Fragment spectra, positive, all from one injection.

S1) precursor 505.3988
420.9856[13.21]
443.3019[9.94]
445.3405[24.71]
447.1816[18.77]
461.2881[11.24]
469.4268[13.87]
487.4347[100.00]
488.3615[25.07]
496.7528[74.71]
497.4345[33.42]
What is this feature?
Ion formula probably C30H53N2O4+. This scan alone may not settle the call. Some main peaks are unassigned, so the spectrum may be mixed. tR 29.8 min.

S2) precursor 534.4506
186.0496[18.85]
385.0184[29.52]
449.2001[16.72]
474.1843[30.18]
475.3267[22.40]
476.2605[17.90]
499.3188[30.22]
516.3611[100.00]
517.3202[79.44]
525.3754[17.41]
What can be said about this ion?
Ion formula probably C33H60NO4+. This scan alone may not settle the call. Some main peaks are unassigned, so the spectrum may be mixed. tR 29.6 min.

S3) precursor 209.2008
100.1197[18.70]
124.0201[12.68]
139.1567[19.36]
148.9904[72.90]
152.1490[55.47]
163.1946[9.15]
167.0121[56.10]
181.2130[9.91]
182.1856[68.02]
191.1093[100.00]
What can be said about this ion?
Composition C13H25N2+; not identified further. This scan alone may not settle the call. Some main peaks are unassigned, so the spectrum may be mixed. tR 29.8 min.

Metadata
MS platform: LTQ Velos ETD
Sample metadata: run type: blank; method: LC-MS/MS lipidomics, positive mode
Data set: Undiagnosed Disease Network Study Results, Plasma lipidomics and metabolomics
